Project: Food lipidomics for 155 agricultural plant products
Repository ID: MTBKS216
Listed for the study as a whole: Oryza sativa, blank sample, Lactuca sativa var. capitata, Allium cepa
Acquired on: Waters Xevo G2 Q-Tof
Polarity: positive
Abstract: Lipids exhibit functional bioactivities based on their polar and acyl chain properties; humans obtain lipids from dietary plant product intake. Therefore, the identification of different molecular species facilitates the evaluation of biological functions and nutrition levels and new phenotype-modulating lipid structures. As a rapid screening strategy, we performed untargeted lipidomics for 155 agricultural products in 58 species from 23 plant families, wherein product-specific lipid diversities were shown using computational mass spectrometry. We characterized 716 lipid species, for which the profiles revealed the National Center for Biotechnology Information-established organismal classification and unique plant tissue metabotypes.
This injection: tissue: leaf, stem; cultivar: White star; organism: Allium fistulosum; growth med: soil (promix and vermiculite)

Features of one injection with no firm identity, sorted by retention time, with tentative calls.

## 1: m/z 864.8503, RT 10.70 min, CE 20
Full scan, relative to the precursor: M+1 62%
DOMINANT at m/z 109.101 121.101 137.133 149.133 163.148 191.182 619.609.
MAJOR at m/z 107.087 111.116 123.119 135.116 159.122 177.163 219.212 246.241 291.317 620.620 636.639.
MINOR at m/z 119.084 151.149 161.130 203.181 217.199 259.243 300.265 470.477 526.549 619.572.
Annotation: Low-mass fragments fit 163.148 C12H19+, 109.101 C8H13+.

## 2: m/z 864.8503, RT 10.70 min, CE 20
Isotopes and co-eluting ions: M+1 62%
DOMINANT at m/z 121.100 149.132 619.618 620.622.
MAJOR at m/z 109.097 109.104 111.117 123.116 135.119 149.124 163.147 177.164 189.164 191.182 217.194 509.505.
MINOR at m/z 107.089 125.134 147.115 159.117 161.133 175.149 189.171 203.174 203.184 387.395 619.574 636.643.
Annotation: Low-mass fragments fit 159.117 C12H15+, 111.117 C8H15+.

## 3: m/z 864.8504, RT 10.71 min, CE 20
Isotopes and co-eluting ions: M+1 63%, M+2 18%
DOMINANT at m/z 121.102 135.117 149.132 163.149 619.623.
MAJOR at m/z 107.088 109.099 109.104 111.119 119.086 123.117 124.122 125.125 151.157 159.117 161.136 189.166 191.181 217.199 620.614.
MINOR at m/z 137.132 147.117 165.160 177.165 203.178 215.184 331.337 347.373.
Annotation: Low-mass fragments fit 159.117 C12H15+, 149.132 C11H17+, 147.117 C11H15+, 123.117 C9H15+, 119.086 C9H11+.

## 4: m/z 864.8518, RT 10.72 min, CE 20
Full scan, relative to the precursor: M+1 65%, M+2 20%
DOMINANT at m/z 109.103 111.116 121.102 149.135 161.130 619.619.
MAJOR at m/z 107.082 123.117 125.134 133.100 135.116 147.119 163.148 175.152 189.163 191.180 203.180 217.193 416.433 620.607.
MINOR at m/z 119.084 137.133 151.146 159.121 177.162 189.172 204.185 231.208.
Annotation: Low-mass fragments fit 163.148 C12H19+, 135.116 C10H15+, 123.117 C9H15+, 107.082 C3H11N2O2+.

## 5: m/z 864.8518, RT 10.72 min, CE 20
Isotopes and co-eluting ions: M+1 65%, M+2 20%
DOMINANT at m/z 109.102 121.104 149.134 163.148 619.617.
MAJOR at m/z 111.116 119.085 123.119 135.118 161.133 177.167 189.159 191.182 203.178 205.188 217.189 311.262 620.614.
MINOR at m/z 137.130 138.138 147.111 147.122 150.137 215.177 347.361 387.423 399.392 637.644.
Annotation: Low-mass fragments fit 163.148 C12H19+, 161.133 C12H17+, 119.085 C9H11+, 109.102 C8H13+.

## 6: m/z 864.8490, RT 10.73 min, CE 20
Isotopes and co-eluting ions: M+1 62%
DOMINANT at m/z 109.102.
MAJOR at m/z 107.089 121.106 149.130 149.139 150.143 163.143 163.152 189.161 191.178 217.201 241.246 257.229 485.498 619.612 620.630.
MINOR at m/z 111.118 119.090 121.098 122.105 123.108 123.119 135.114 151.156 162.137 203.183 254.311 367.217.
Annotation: Low-mass fragments fit 109.102 C8H13+.

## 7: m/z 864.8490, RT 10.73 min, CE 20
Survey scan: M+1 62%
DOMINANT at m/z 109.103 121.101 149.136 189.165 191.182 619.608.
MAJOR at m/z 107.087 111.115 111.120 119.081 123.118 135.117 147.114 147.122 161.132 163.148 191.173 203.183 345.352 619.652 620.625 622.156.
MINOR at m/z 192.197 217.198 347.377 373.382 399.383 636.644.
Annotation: Low-mass fragments fit 163.148 C12H19+, 135.117 C10H15+, 119.081 C4H11N2O2+.

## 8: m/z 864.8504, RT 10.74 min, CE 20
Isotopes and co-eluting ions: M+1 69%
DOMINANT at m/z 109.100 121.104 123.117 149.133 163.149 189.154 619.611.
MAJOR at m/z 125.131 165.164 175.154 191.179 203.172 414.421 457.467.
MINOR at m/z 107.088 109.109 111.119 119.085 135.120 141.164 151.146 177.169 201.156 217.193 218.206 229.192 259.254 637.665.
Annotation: Low-mass fragments fit 163.149 C12H19+, 149.133 C11H17+, 141.164 C10H21+, 123.117 C9H15+, 119.085 C9H11+.

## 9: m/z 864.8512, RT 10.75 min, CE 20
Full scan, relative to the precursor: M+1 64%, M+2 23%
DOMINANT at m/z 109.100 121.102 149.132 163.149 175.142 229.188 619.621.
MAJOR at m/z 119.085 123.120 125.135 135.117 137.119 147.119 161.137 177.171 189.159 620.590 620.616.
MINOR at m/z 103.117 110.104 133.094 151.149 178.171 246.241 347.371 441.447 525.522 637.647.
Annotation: Low-mass fragments fit 149.132 C11H17+, 135.117 C10H15+.

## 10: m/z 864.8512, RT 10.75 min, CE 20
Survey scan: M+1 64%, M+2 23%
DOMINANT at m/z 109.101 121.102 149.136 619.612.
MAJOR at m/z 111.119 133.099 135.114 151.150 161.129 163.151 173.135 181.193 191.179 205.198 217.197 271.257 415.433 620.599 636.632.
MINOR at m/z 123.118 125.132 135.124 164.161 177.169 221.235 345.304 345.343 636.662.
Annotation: Low-mass fragments fit 125.132 C9H17+.

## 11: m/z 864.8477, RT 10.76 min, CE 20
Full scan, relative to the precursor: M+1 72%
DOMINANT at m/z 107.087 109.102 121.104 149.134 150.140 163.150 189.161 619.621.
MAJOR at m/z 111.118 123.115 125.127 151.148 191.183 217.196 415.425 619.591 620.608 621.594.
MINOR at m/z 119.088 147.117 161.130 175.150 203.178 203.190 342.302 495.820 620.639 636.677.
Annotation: Low-mass fragments fit 151.148 C11H19+, 147.117 C11H15+.

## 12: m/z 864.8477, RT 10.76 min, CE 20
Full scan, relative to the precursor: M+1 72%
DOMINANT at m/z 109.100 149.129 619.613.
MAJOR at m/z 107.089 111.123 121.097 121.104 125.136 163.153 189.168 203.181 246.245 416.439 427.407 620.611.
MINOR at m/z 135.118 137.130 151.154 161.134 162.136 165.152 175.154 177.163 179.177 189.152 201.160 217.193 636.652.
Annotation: No annotation.

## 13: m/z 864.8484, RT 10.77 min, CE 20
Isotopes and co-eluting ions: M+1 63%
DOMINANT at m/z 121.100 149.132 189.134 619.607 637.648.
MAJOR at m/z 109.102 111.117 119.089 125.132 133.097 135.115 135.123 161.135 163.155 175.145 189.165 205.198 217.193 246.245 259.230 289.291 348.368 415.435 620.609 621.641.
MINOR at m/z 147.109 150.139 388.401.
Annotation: Low-mass fragments fit 163.155 C6H19N4O+, 149.132 C11H17+, 133.097 C5H13N2O2+, 125.132 C9H17+, 111.117 C8H15+.

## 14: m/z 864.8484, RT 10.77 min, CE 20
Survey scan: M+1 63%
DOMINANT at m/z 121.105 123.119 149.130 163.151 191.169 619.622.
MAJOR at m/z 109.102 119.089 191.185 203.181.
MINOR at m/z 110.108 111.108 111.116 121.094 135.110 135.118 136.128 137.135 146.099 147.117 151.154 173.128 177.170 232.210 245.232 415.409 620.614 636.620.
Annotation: Low-mass fragments fit 147.117 C11H15+.

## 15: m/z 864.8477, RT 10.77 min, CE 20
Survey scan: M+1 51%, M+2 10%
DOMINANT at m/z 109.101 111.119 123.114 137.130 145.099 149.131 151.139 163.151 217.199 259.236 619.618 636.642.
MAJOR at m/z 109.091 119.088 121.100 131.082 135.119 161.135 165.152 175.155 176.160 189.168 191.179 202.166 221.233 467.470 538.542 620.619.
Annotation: Low-mass fragments fit 131.082 C5H11N2O2+, 109.101 C8H13+.

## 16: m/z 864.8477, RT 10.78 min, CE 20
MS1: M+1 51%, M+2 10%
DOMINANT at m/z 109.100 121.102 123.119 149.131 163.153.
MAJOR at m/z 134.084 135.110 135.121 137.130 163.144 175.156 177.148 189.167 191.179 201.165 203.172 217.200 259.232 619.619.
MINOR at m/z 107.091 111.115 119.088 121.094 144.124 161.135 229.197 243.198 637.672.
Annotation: Low-mass fragments fit 163.144 C7H19N2O2+, 144.124 C5H14N5+.
